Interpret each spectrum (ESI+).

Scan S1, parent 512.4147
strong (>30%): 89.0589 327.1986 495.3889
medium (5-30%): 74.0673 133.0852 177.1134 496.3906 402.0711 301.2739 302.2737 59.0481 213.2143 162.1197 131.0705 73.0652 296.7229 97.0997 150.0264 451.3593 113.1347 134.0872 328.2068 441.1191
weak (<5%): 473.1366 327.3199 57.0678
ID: Best ion formula, uncertain: C26H58NO8+. RT = 7.6 min

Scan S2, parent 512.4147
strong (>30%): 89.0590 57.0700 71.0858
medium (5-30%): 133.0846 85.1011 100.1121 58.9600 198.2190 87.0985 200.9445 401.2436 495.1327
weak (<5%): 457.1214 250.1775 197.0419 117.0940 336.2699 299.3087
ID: Tentatively Dodecylheptaglycol, CCCCCCCCCCCCOCCOCCOCCOCCOCCOCCOCCO or a related isomer (C26H54O8, [M+NH4]+). Likely class: Organooxygen compounds. Estimated probability 0.70. RT = 7.6 min.
Annotated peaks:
  57.0700 C4H9+
  71.0858 C5H11+
  85.1011 C6H13+
  89.0590 C4H9O2+
Structure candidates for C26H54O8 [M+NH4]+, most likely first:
  Dodecylheptaglycol, CCCCCCCCCCCCOCCOCCOCCOCCOCCOCCOCCO, p=70%
  other, p=30%

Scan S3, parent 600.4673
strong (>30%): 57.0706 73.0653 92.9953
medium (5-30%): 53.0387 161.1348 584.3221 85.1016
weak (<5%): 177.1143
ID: Tentatively Polidocanol, CCCCCCCCCCCCOCCOCCOCCOCCOCCOCCOCCOCCOCCO or a related isomer (C30H62O10, [M+NH4]+). Estimated probability 0.56. RT = 7.6 min.
Annotated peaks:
  53.0387 C4H5+
  57.0706 C4H9+
  73.0653 C4H9O+
  85.1016 C6H13+
Structure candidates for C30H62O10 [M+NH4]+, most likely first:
  Polidocanol, CCCCCCCCCCCCOCCOCCOCCOCCOCCOCCOCCOCCOCCO, p=56%
  CCCCCCCCCCCCC(O)COCCOCCOCCOCCOCCOCCOCCOCCO, p=13%
  CCCCCCCCOCCOCCOCCOCCOCCOCCOCCOCCOCCOCCCC, p=5%
  CCCCCCCCCCOCCOCCOCCOCCOCCOCCOCCOCCOCCOCC, p=3%
  other, p=23%

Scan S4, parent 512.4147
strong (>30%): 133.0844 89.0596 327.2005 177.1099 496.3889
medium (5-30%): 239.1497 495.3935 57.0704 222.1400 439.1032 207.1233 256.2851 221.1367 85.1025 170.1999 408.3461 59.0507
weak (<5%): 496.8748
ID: Composition C26H58NO8+; not identified further. This scan alone may not settle the call. RT = 7.6 min

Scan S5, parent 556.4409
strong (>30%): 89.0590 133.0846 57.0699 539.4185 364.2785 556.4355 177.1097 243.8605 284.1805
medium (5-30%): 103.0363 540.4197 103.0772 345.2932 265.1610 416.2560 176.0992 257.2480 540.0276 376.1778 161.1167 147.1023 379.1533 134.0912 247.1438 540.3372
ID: Likely Octaethylene glycol monododecyl ether, CCCCCCCCCCCCOCCOCCOCCOCCOCCOCCOCCOCCO or a close isomer (C28H58O9, [M+NH4]+). RT = 7.6 min

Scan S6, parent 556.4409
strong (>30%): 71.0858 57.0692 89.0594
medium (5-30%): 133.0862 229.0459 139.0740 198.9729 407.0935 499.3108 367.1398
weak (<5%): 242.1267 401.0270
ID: Tentatively Octaethylene glycol monododecyl ether, CCCCCCCCCCCCOCCOCCOCCOCCOCCOCCOCCOCCO or a related isomer (C28H58O9, [M+NH4]+). Likely class: Organooxygen compounds. Estimated probability 0.70. RT = 7.6 min.
Annotated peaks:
  57.0692 C4H9+
  71.0858 C5H11+
  89.0594 C4H9O2+
  133.0862 C6H13O3+
Structure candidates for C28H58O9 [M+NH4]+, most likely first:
  Octaethylene glycol monododecyl ether, CCCCCCCCCCCCOCCOCCOCCOCCOCCOCCOCCOCCO, p=70%
  other, p=30%

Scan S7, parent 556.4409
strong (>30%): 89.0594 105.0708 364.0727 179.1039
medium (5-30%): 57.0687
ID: Best ion formula, uncertain: C28H62NO9+. RT = 7.6 min

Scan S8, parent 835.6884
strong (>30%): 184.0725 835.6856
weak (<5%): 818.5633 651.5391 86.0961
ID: Best ion formula, uncertain: C46H96N2O8P+. Estimated probability 0.75. RT = 7.6 min.
Annotated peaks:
  184.0725 C5H15NO4P+
  835.6856 C46H96N2O8P+ precursor

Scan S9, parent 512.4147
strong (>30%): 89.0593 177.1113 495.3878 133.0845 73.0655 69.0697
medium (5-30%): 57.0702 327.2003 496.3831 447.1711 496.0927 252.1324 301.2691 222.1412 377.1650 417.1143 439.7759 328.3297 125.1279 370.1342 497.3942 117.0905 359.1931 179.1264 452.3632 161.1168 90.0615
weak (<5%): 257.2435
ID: C26H58NO8+; most likely C26H54O8 as [M+NH4]+. No structure assigned. Estimated probability 0.74. RT = 7.6 min.
Annotated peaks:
  57.0702 C4H9+
  69.0697 C5H9+
  73.0655 C4H9O+
  89.0593 C4H9O2+
  117.0905 C6H13O2+
  161.1168 C8H17O3+
  177.1113 C8H17O4+
  179.1264 C8H19O4+
  327.2003 C14H31O8+
  495.3878 C26H55O8+ loss of NH3
  496.3831 C25H54NO8+ loss of CH4
Structure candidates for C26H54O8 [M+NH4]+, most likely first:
  Dodecylheptaglycol, CCCCCCCCCCCCOCCOCCOCCOCCOCCOCCOCCO, p=38%
  other, p=62%

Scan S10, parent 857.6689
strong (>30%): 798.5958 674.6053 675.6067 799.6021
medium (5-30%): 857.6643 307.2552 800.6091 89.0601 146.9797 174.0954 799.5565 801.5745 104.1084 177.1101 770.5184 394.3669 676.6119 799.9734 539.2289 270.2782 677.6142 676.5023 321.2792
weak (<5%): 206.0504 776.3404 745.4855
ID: Composition C46H95N2NaO8P+; not identified further. Estimated probability 0.94. RT = 7.6 min.
Annotated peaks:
  270.2782 C17H36NO+
  321.2792 C21H37O2+
  798.5958 C43H86NNaO8P+ loss of C3H9N
  800.6091 C43H88NNaO8P+ loss of C3H7N
  857.6643 C46H95N2NaO8P+ precursor

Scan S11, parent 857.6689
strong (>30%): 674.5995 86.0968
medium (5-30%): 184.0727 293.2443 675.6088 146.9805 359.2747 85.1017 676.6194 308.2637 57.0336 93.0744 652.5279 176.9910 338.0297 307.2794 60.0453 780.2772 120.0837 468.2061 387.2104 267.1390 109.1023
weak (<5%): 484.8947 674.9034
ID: Composition C46H95N2NaO8P+; not identified further. This scan alone may not settle the call. Estimated probability 0.92. RT = 7.6 min.
Annotated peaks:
  57.0336 C3H5O+
  60.0453 C2H6NO+
  85.1017 C6H13+
  86.0968 C5H12N+
  267.1390 C18H19O2+
  359.2747 C27H35+
  652.5279 C35H75NO7P+

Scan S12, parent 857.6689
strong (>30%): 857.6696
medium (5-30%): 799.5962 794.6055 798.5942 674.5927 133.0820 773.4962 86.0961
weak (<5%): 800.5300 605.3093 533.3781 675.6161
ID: Composition C46H95N2NaO8P+; not identified further. This scan alone may not settle the call. Estimated probability 0.92. RT = 7.7 min.
Annotated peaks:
  86.0961 C5H12N+
  798.5942 C43H86NNaO8P+ loss of C3H9N
  799.5962 C42H85N2NaO8P+ loss of C4H10
  857.6696 C46H95N2NaO8P+ precursor

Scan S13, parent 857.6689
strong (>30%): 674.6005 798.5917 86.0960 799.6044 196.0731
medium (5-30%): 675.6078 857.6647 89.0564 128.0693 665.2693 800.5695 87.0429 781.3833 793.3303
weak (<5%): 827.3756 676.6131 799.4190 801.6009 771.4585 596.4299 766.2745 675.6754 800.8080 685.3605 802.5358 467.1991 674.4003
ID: C46H95N2NaO8P+; most likely C46H95N2O8P as [M+Na]+. No structure assigned. Likely class: Glycerophospholipids. This ion alone may not settle the call. Estimated probability 0.74. RT = 7.7 min.
Annotated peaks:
  86.0960 C5H12N+
  87.0429 C4H7O2+
  857.6647 C46H95N2NaO8P+ precursor

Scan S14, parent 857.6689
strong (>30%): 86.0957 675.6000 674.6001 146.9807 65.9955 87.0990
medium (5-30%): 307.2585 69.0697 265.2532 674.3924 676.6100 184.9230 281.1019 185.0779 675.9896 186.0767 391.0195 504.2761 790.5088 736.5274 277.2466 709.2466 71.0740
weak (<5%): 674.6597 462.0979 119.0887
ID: Composition C46H95N2NaO8P+; not identified further. This scan alone may not settle the call. Estimated probability 0.92. RT = 7.7 min.
Annotated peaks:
  65.9955 CHNNaO+
  69.0697 C5H9+
  86.0957 C5H12N+
  185.0779 C7H14NaO4+
  186.0767 C8H12NO4+
  265.2532 C18H33O+
  277.2466 C14H33N2O3+

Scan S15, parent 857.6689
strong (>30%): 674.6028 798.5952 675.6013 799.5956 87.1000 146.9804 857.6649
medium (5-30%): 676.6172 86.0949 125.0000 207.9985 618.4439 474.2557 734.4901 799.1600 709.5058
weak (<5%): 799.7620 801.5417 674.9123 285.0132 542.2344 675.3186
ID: Composition C46H95N2NaO8P+; not identified further. This scan alone may not settle the call. Estimated probability 0.92. RT = 7.7 min.
Annotated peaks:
  207.9985 C3H8NNaO6P+
  474.2557 C21H42NNaO7P+
  618.4439 C31H66NNaO7P+
  798.5952 C43H86NNaO8P+ loss of C3H9N
  799.5956 C42H85N2NaO8P+ loss of C4H10
  857.6649 C46H95N2NaO8P+ precursor

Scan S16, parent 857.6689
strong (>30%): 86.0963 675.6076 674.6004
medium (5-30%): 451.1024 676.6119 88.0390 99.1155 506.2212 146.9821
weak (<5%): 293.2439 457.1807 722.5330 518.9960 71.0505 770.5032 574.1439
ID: Composition C46H95N2NaO8P+; not identified further. This scan alone may not settle the call. Estimated probability 0.92. RT = 7.7 min.
Annotated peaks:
  86.0963 C5H12N+
  88.0390 C3H6NO2+
  146.9821 C2H5NaO4P+

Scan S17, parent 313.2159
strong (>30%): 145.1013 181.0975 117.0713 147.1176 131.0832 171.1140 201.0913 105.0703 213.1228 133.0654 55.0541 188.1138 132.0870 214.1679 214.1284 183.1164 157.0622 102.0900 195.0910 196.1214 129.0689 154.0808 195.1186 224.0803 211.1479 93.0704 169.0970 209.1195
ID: Composition C21H29O2+; not identified further. Much of the strong signal is not assigned to this ion. RT = 7.7 min

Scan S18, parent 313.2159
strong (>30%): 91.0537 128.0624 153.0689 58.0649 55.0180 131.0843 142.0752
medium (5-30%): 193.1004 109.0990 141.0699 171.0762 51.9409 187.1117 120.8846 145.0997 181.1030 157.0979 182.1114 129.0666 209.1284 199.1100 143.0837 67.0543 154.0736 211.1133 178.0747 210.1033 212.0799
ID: C21H29O2+; most likely C21H28O2 as [M+H]+. No structure assigned. Likely class: Steroids and steroid derivatives. Estimated probability 0.78. RT = 7.7 min.
Annotated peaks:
  55.0180 C3H3O+
  67.0543 C5H7+
  91.0537 C7H7+
  128.0624 C10H8+•
  131.0843 C10H11+
  141.0699 C11H9+
  153.0689 C12H9+
  187.1117 C13H15O+
Structure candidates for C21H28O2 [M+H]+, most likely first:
  C#CC1CC2C3CCC4=CC(=O)CCC4C3CCC2(CC)C1O, p=10%
  C#CC1CC2C3CCC4=C(C)C(=O)CCC4C3CCC2(C)C1O, p=9%
  C#CCC12CCC(O)CC1=CCC1C3CCC(=O)C3(C)CCC12, p=7%
  other, p=74%

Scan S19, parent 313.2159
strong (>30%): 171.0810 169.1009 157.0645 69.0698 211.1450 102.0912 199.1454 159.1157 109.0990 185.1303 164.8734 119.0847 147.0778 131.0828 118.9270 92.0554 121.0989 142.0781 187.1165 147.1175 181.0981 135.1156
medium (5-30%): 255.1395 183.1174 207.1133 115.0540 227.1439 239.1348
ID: Composition C21H29O2+; not identified further. Much of the strong signal is not assigned to this ion. RT = 7.7 min

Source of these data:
Instrument: 6545 Q-TOF LC/MS
Method: methanol blank
Run type: blank
Study: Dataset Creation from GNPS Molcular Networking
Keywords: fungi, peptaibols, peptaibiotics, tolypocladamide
